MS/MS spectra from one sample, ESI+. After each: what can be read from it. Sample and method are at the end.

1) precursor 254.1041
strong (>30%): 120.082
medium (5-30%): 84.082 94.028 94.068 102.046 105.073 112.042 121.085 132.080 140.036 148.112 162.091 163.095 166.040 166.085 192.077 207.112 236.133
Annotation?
Best ion formula, uncertain: C12H16NO5+. A better scan would help confirm this. tR 1.8 min.
Peak formulas, by exact mass: 84.082 C5H10N+; 94.028 C5H4NO+; 120.082 C8H10N+; 132.080 C9H10N+; 140.036 C6H6NO3+; 148.112 C10H14N+; 162.091 C10H12NO+ loss of C2H4O4

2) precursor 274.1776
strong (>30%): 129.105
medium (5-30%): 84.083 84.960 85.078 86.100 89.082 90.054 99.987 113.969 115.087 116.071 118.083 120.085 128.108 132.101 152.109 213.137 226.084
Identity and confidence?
Best ion formula, uncertain: C12H24N3O4+. A better scan would help confirm this. Some main peaks are unassigned, so the spectrum may be mixed. tR 1.9 min.

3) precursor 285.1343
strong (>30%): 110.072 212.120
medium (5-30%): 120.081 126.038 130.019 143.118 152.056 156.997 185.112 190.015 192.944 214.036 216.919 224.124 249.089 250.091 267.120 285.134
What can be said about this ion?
Ion C15H17N4O2+, likely [M+H]+ of C15H16N4O2; structure open. A better scan would help confirm this. tR 1.9 min.
Peak formulas, by exact mass: 110.072 C5H8N3+; 120.081 C8H10N+; 212.120 C13H14N3+ loss of C2H3NO2; 285.134 C15H17N4O2+ precursor
Possible structures (probability): CYCLO(-HIS-PHE), O=C1NC(Cc2cnc[nH]2)C(=O)NC1Cc1ccccc1 as [M+H]+ 14%; Histidinyl-Phenylalanine, NC(Cc1cnc[nH]1)C(=O)NC(Cc1ccccc1)C(=O)O as [M+H-H2O]+ 3%; something else 83%

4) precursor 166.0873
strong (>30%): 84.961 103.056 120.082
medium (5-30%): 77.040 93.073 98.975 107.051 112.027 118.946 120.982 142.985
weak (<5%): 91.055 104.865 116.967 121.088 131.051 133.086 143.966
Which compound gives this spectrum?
[M+H]+ of C9H11NO2, probably Phenylalanine, NC(Cc1ccccc1)C(=O)O. Class: Carboxylic acids and derivatives. A better scan would help confirm this. tR 1.9 min.
Peak formulas, by exact mass: 77.040 C6H5+ phenyl; 91.055 C7H7+ benzyl/tropylium; 103.056 C8H7+ loss of CH5NO2; 107.051 C7H7O+ loss of C2H5NO; 120.082 C8H10N+ phenylalanine immonium; 131.051 C9H7O+ loss of H2O + NH3
Possible structures for C9H11NO2 [M+H]+ (probability): Phenylalanine, NC(Cc1ccccc1)C(=O)O 83%; something else 17%

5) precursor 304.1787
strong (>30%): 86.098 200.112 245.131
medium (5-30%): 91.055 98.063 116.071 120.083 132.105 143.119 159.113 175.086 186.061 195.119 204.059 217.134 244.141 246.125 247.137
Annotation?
Best ion formula, uncertain: C15H22N5O2+. tR 2.0 min.
Peak formulas, by exact mass: 86.098 C5H12N+; 91.055 C7H7+; 116.071 C5H10NO2+; 120.083 C8H10N+; 143.119 C7H15N2O+; 159.113 C7H15N2O2+; 245.131 C14H17N2O2+ loss of CH5N3; 246.125 C13H16N3O2+ loss of C2H6N2
Possible structures for C15H21N5O2 [M+H]+ (probability): N=C(N)NCCCC1NC(=O)C(Cc2ccccc2)NC1=O 22%; something else 78%

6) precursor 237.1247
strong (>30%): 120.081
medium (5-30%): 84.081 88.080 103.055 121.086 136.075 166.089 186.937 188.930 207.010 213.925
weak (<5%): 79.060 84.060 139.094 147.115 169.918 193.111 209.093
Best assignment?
Ion C12H17N2O3+, likely [M+H]+ of C12H16N2O3; structure open. Class: Carboxylic acids and derivatives. tR 2.0 min.
Peak formulas, by exact mass: 84.081 C5H10N+; 103.055 C8H7+; 120.081 C8H10N+; 136.075 C8H10NO+; 166.089 C9H12NO2+ loss of C3H5NO; 209.093 C10H13N2O3+ loss of C2H4
Possible structures for C12H16N2O3 [M+H]+ (probability): beta-Ala-Phe, NCCC(=O)NC(Cc1ccccc1)C(=O)O 22%; Ala-phe, CC(N)C(=O)NC(Cc1ccccc1)C(=O)O 18%; [1-(ethylamino)-1-oxo-3-phenylpropan-2-yl]carbamic acid, CCNC(=O)C(Cc1ccccc1)NC(=O)O 4%; 2-(ethylcarbamoylamino)-3-phenylpropanoic acid, CCNC(=O)NC(Cc1ccccc1)C(=O)O 3%; something else 53%

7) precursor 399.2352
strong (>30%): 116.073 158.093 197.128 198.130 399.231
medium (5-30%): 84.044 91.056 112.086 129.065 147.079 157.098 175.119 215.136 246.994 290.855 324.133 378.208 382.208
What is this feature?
Mass differences fit NH3 to 382.208. By mass alone: 116.073 C5H10NO2+. No formula scored well. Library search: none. tR 2.0 min.

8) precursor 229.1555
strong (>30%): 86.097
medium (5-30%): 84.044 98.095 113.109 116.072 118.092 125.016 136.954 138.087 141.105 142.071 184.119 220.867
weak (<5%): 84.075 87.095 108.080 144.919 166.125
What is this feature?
Best ion formula, uncertain: C11H21N2O3+. Class: Carboxylic acids and derivatives. tR 2.0 min.
Peak formulas, by exact mass: 84.044 C4H6NO+; 86.097 C5H12N+; 108.080 C7H10N+; 113.109 C6H13N2+; 116.072 C5H10NO2+; 141.105 C7H13N2O+ loss of C4H8O2; 166.125 C10H16NO+ loss of CH5NO2

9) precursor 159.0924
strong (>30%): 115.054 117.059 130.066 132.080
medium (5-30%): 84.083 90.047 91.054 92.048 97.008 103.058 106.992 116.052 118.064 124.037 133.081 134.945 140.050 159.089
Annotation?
Ion C10H11N2+, likely [M+H]+ of C10H10N2; structure open. Class: Indoles and derivatives. tR 2.0 min.
Peak formulas, by exact mass: 91.054 C7H7+ loss of C3H4N2; 115.054 C9H7+ loss of CH4N2; 130.066 C9H8N+ loss of CH3N; 132.080 C9H10N+ loss of HCN
Possible structures for C10H10N2 [M+H]+ (probability): 1,2,3,4-tetrahydropyrrolo[2,3-b]indole, c1ccc2c3c([nH]c2c1)NCC3 39%; 3-(aziridin-2-yl)-1H-indole, c1ccc2c(C3CN3)c[nH]c2c1 10%; 2-(1H-indol-3-yl)ethanimine, N=CCc1c[nH]c2ccccc12 6%; something else 45%

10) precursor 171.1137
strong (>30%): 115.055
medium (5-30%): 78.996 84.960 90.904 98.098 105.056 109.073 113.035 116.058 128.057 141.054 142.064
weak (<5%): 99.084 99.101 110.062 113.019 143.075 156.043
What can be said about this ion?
Best ion formula, uncertain: C8H15N2O2+. Some main peaks are unassigned, so the spectrum may be mixed. tR 2.1 min.

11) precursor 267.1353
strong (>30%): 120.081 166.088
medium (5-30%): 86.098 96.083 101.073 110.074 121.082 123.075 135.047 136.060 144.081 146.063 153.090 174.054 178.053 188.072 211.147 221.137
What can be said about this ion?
Ion C13H19N2O4+, likely [M+H]+ of C13H18N2O4; structure open. Class: Carboxylic acids and derivatives. A better scan would help confirm this. tR 2.1 min.
Peak formulas, by exact mass: 86.098 C5H12N+; 120.081 C8H10N+; 136.060 C4H10NO4+; 144.081 C10H10N+; 166.088 C9H12NO2+; 188.072 C11H10NO2+ loss of C2H9NO2; 211.147 C11H19N2O2+ loss of C2O2

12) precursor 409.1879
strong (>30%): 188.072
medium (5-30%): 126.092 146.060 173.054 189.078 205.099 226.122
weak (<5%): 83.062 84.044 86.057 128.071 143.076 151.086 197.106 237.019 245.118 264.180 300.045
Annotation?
Ion C22H25N4O4+, likely [M+H]+ of C22H24N4O4; structure open. tR 2.1 min.
Peak formulas, by exact mass: 83.062 C4H7N2+; 84.044 C4H6NO+; 126.092 C7H12NO+; 128.071 C6H10NO2+; 146.060 C9H8NO+; 188.072 C11H10NO2+; 205.099 C11H13N2O2+; 245.118 C15H17O3+

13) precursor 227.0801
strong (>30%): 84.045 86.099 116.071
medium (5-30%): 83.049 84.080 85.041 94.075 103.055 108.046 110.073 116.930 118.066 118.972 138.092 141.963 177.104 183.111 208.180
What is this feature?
Best ion formula, uncertain: C11H12N2NaO2+. This ion alone may not settle the call. tR 2.1 min.
Peak formulas, by exact mass: 83.049 C5H7O+; 84.045 C4H6NO+; 84.080 C5H10N+; 85.041 C3H5N2O+; 103.055 C8H7+; 108.046 C6H6NO+; 116.071 C5H10NO2+; 118.066 C8H8N+

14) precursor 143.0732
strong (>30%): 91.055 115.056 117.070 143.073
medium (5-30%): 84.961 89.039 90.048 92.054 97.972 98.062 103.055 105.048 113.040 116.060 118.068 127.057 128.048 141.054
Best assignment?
By mass alone: 115.056 C9H7+, 113.040 C9H5+, 103.055 C8H7+, 91.055 C7H7+, 89.039 C7H5+. No formula scored well. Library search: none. tR 2.1 min.

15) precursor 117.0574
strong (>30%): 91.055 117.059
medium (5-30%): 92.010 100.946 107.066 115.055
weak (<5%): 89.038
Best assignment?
No formula scored well. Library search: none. tR 2.1 min.

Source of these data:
Organism or sample type: Prevotella sp. oral taxon 472
Mass spectrometer: maXis
Medium: fecal culture medium with bile salts
Time: 72 h anaerobic incubation
Extract: methanol
Method: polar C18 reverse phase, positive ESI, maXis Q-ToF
Material: bacterial culture
Strain: Prevotella sp. F0295
Dataset: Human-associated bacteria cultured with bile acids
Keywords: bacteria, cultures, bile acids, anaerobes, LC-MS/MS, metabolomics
